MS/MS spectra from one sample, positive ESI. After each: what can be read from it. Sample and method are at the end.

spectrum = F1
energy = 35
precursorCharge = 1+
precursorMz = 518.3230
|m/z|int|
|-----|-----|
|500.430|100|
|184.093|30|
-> Tentative composition C26H49NO7P+. This scan alone may not settle the call. Much of the strong signal is not assigned to this ion. Retention 4624 s.

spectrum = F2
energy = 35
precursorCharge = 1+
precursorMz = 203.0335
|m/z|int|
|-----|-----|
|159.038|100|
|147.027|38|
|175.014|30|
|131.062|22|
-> Tentative composition C11H7O4+. Possibly formed in the source. Much of the strong signal is not assigned to this ion. Retention 4533 s.

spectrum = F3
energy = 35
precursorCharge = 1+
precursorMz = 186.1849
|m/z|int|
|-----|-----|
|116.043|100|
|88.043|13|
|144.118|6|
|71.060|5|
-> Tentative composition C11H24NO+. This scan alone may not settle the call. Much of the strong signal is not assigned to this ion. The spectrum may be mixed. Retention 4605 s.

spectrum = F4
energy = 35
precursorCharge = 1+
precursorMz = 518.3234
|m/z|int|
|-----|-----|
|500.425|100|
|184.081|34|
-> Tentative composition C26H49NO7P+. This scan alone may not settle the call. Much of the strong signal is not assigned to this ion. Retention 4622 s.

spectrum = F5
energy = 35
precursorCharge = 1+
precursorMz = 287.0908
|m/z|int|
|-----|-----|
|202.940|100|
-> Tentative composition C16H15O5+. This scan alone may not settle the call. Much of the strong signal is not assigned to this ion. Retention 4548 s.

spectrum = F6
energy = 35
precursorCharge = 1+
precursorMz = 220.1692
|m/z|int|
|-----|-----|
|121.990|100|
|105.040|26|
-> Tentative composition C14H22NO+. This scan alone may not settle the call. Much of the strong signal is not assigned to this ion. Retention 4543 s.

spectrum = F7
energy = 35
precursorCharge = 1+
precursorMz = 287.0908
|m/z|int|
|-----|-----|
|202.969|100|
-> Tentative composition C16H15O5+. This scan alone may not settle the call. Much of the strong signal is not assigned to this ion. Retention 4539 s.

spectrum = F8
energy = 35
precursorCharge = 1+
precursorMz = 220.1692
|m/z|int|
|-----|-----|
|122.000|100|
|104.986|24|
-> Tentative composition C14H22NO+. This scan alone may not settle the call. Much of the strong signal is not assigned to this ion. Retention 4552 s.

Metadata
Listed for the study as a whole: Petroselinum crispum, blank sample
Mass spectrometer: LTQ-FT (Thermo Fisher Scientific)
This injection: treatment: cultivation shelf grown, 34S labeled; tissue: shoot; organism: Petroselinum crispum; cultivar: Paramount
Title: LC-MS analysis of parsley
